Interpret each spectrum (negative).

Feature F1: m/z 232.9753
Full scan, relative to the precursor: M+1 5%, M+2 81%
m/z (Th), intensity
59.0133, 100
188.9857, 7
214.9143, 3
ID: Candidate ion formulas, none certain: C7H5O7S- (score 0.21, explains 82%). Fragments with one fitting formula: 59.0133 C2H3O2-. Retention time: 37.7 min.

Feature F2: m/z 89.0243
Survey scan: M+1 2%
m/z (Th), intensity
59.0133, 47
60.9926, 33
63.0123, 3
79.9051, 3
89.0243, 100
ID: Best ion formula, uncertain: C3H5O3-. Retention time: 37.7 min.
Peaks:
59.0133: C2H3O2-
60.9926: CHO3-
89.0243: precursor

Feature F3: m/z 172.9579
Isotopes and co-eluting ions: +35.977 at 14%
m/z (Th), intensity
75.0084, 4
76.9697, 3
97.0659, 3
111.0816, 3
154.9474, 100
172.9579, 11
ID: Likely inorganic or metal-containing ion. Retention time: 37.6 min.

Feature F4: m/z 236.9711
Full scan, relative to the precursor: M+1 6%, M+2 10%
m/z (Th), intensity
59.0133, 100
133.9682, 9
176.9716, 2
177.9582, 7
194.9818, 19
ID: Candidate ion formulas, none certain: C6H5O8S- (score 0.78, explains 71%). If right, neutral C6H6O8S, [M-H]-. Fragments with one fitting formula: 59.0133 C2H3O2-. Retention time: 37.7 min.

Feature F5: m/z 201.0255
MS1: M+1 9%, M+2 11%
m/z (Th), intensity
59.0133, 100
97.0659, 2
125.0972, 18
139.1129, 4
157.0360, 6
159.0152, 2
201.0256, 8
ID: Unassigned. Retention time: 37.7 min.

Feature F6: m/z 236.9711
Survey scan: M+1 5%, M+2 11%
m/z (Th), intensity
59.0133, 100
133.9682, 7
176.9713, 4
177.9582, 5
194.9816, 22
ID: Candidate ion formulas, none certain: C6H5O8S- (score 0.52, explains 75%). If right, neutral C6H6O8S, [M-H]-. Fragments with one fitting formula: 59.0133 C2H3O2-. Retention time: 37.8 min.

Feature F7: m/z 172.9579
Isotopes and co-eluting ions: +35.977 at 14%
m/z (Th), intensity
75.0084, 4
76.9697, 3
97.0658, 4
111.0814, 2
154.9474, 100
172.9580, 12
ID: Likely inorganic or metal-containing ion. Retention time: 37.7 min.

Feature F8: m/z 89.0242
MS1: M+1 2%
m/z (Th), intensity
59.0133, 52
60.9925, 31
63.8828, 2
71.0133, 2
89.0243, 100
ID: Ion C3H5O3-, likely [M-H]- of C3H6O3; structure open. Retention time: 37.5 min.
Chance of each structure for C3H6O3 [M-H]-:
3-hydroxypropionic acid, O=C(O)CCO 49%
Dihydroxyacetone, O=C(CO)CO 14%
oxetane-2,2-diol, OC1(O)CCO1 3%
none of these 34%
Peaks:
59.0133: C2H3O2-
60.9925: CHO3-
71.0133: C3H3O2-
89.0243: precursor

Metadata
Species: Mus musculus
Acquired on: Thermo Exactive Plus Orbitrap
Study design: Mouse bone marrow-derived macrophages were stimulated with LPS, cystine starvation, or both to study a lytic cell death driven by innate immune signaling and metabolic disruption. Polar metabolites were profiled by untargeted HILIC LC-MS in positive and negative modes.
Run details: time: 9 h; method: HILIC, negative mode; treatment: cystine starvation plus LPS; material: bone marrow-derived macrophages; genotype: wild type
Dataset: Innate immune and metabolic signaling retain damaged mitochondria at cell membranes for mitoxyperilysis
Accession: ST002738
